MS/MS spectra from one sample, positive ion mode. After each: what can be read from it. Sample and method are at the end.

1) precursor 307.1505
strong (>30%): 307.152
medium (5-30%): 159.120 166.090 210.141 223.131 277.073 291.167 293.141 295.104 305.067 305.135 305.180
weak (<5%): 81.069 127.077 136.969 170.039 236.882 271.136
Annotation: Best ion formula, uncertain: C15H24NaO5+. This scan alone may not settle the call. RT = 3.0 min

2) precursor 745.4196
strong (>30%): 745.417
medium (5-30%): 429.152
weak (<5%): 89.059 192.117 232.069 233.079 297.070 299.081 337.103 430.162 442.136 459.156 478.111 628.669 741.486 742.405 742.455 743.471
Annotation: Best ion formula, uncertain: C32H66NaO17+. Another ion of the same compound would help confirm this. RT = 3.0 min

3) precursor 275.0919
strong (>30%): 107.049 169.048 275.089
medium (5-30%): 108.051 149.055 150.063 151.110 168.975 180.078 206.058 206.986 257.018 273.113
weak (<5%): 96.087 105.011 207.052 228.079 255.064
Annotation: Tentatively phloretin, O=C(CCc1ccc(O)cc1)c1c(O)cc(O)cc1O (C15H14O5, [M+H]+). Confidence 0.56. RT = 3.1 min.
Candidates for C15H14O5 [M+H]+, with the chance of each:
phloretin, O=C(CCc1ccc(O)cc1)c1c(O)cc(O)cc1O: 0.56
something else: 0.44
Fragment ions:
107.049 = C7H7O+
275.089 = C15H15O5+ (precursor)

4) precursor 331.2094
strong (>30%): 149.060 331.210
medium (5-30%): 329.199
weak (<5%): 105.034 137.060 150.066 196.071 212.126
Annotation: No confident match or formula. RT = 3.2 min

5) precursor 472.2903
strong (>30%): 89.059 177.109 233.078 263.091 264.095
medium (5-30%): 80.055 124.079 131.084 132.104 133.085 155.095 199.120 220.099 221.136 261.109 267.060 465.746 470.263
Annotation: Best ion formula, uncertain: C24H42NO8+. This scan alone may not settle the call. Some main peaks are unassigned, so the spectrum may be mixed. RT = 3.3 min

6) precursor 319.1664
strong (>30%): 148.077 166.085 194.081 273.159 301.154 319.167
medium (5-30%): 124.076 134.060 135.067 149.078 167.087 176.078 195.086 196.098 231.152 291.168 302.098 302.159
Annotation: Ion C17H23N2O4+, likely [M+H]+ of C17H22N2O4; structure open. This scan alone may not settle the call. Confidence 0.75. RT = 3.3 min.
Fragment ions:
124.076 = C7H10NO+
134.060 = C8H8NO+
135.067 = C8H9NO+•
194.081 = C10H12NO3+
196.098 = C10H14NO3+
273.159 = C16H21N2O2+ (loss of CH2O2)
301.154 = C17H21N2O3+ (loss of H2O)
319.167 = C17H23N2O4+ (precursor)

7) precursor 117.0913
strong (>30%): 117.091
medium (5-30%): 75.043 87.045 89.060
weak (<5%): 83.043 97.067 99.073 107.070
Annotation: Ion C6H13O2+, likely [M+H]+ of C6H12O2; structure open. This scan alone may not settle the call. Confidence 0.92. RT = 3.3 min.
Candidates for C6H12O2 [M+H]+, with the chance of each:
hexanoate, CCCCCC(=O)O: 0.21
2-Methylvaleric Acid, CCCC(C)C(=O)O: 0.10
ethyl butanoate, CCCC(=O)OCC: 0.10
Methyl pentanoate, CCCCC(=O)OC: 0.08
2-ethylbutyric acid, CCC(CC)C(=O)O: 0.06
something else: 0.45
Fragment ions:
89.060 = C4H9O2+ (loss of C2H4)
117.091 = C6H13O2+ (precursor)

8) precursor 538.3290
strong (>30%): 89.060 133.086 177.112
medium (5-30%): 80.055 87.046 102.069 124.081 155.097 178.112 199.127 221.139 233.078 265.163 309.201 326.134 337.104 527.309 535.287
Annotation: Small ions: 133.086 C6H13O3+, 89.060 C4H9O2+. Often a marker: 133.086 (polyethylene glycol unit), 89.060 (polyethylene glycol unit); isomers are possible. RT = 3.4 min

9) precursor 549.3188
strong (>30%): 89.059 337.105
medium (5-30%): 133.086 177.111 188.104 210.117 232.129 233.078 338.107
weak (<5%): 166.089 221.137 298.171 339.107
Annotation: Small ions: 133.086 C6H13O3+, 89.059 C4H9O2+. Often a marker: 133.086 (polyethylene glycol unit), 89.059 (polyethylene glycol unit); isomers are possible. RT = 3.4 min

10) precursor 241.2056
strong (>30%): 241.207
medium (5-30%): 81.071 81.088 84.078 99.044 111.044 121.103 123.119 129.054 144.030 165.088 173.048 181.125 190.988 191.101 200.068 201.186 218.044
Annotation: Unknown. RT = 3.4 min

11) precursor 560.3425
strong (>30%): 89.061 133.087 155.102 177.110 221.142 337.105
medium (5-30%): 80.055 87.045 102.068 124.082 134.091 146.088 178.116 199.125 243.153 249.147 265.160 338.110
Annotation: Best ion formula, uncertain: C28H50NO10+. This scan alone may not settle the call. RT = 3.4 min

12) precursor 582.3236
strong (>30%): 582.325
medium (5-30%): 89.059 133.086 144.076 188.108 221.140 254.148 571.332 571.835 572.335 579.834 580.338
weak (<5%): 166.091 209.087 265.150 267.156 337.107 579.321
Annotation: Best ion formula, uncertain: C28H49NNaO10+. Another ion of the same compound would help confirm this. RT = 3.4 min

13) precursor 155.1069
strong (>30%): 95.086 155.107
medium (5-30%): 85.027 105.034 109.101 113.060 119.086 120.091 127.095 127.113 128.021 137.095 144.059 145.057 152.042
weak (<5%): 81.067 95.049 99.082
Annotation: Ion C9H15O2+, likely [M+H]+ of C9H14O2; structure open. Likely class: Lactones. This scan alone may not settle the call. Confidence 0.92. RT = 3.4 min.
Candidates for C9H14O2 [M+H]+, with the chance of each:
Octahydrocoumarin, trans-(-)-, O=C1CCC2CCCCC2O1: 0.30
5-pent-1-enyloxolan-2-one, CCCC=CC1CCC(=O)O1: 0.16
5-(3-methylbut-1-enyl)oxolan-2-one, CC(C)C=CC1CCC(=O)O1: 0.04
5-(2,2-dimethylcyclopropyl)oxolan-2-one, CC1(C)CC1C1CCC(=O)O1: 0.03
something else: 0.47
Fragment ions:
95.049 = C6H7O+ (loss of C3H8O)
95.086 = C7H11+ (loss of C2H4O2)
109.101 = C8H13+ (loss of CH2O2)
113.060 = C6H9O2+ (loss of C3H6)
119.086 = C9H11+ (loss of 2 H2O)
137.095 = C9H13O+ (loss of H2O)
155.107 = C9H15O2+ (precursor)

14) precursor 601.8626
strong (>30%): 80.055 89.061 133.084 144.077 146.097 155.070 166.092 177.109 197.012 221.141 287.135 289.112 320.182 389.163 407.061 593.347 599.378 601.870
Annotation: Small ions: 155.070 C8H11O3+. RT = 3.5 min

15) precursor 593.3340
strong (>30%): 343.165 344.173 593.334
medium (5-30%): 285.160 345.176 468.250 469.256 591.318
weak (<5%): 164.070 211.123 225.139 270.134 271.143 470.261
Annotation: Ion C33H45N4O6+, likely [M+H]+ of C33H44N4O6; structure open. Likely class: Tetrapyrroles and derivatives. Confidence 0.86. RT = 3.5 min.
Candidates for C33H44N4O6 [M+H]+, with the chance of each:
CCC1=C(C)C(=O)NC1CC1=NC(=Cc2[nH]c(CC3NC(=O)C(CC)C3C)c(C)c2CCC(=O)O)C(CCC(=O)O)=C1C (in silico): 0.12
CCC=C(C)C(Cc1[nH]c(C=C2N=C(CC3NC(=O)C(C)=C3CC)C(C)=C2CCC(=O)O)c(CCC(=O)O)c1C)NC=O: 0.04
something else: 0.84
Fragment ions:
211.123 = C14H15N2+
225.139 = C15H17N2+
271.143 = C16H19N2O2+
285.160 = C17H21N2O2+
343.165 = C19H23N2O4+
344.173 = C19H24N2O4+•
468.250 = C26H34N3O5+
469.256 = C26H35N3O5+•
593.334 = C33H45N4O6+ (precursor)

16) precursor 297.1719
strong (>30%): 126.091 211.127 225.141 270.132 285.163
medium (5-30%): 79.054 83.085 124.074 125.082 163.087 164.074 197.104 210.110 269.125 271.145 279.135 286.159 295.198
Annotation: Small ions: 126.091 C7H12NO+, 125.082 C5H9N4+, 83.085 C6H11+, 79.054 C6H7+. RT = 3.5 min

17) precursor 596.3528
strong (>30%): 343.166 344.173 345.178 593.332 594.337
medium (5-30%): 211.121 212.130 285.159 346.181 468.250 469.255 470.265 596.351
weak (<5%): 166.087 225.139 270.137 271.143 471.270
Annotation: Best ion formula, uncertain: C33H47N4O6+. What was isolated is the M+1 isotope of that ion. Confidence 0.57. RT = 3.5 min

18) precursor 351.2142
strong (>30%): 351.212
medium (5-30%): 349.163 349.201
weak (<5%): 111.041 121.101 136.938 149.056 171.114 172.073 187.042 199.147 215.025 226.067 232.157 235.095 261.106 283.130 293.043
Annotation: Best ion formula, uncertain: C18H32NaO5+. This scan alone may not settle the call. RT = 3.6 min

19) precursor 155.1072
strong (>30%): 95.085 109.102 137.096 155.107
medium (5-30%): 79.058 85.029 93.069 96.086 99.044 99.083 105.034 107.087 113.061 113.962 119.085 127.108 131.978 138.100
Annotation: Ion C9H15O2+, likely [M+H]+ of C9H14O2; structure open. This scan alone may not settle the call. Confidence 0.85. RT = 3.6 min.
Candidates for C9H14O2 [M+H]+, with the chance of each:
5-pent-1-enyloxolan-2-one, CCCC=CC1CCC(=O)O1: 0.13
5-(3-methylbut-1-enyl)oxolan-2-one, CC(C)C=CC1CCC(=O)O1: 0.04
something else: 0.83
Fragment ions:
85.029 = C4H5O2+ (loss of C5H10)
93.069 = C7H9+ (loss of C2H6O2)
95.085 = C7H11+ (loss of C2H4O2)
99.044 = C5H7O2+ (loss of C4H8)
109.102 = C8H13+ (loss of CH2O2)
119.085 = C9H11+ (loss of 2 H2O)
137.096 = C9H13O+ (loss of H2O)
155.107 = C9H15O2+ (precursor)

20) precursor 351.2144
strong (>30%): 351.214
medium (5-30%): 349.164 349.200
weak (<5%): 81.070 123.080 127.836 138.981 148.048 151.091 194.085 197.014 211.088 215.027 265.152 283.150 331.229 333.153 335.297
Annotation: Best ion formula, uncertain: C18H32NaO5+. This scan alone may not settle the call. RT = 3.6 min

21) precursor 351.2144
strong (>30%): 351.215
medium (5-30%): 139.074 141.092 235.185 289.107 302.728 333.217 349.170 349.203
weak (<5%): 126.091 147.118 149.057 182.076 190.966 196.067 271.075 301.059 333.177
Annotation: Best ion formula, uncertain: C18H32NaO5+. This scan alone may not settle the call. RT = 3.6 min

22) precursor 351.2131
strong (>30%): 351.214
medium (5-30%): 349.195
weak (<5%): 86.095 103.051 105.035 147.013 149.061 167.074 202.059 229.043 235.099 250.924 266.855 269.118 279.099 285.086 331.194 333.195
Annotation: Not annotated. RT = 3.7 min

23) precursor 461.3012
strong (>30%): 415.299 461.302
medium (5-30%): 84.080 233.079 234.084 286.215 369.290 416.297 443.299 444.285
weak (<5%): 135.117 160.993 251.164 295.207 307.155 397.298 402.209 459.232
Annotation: Best ion formula, uncertain: C26H41N2O5+. RT = 3.7 min

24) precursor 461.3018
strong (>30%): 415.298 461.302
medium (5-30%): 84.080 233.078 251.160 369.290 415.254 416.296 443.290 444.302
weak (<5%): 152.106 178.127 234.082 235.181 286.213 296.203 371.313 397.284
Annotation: Best ion formula, uncertain: C26H41N2O5+. RT = 3.7 min

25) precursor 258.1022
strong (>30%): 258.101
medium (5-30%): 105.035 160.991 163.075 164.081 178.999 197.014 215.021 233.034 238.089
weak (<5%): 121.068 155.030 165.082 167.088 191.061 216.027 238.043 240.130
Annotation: Probably not a sample metabolite as such: calcium adduct ion, CaC10H20NO4+. Confidence 0.52. RT = 3.8 min

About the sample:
Sample origin: Homo sapiens
Instrument: maXis
Material: feces
Data set: Danone fermentation study
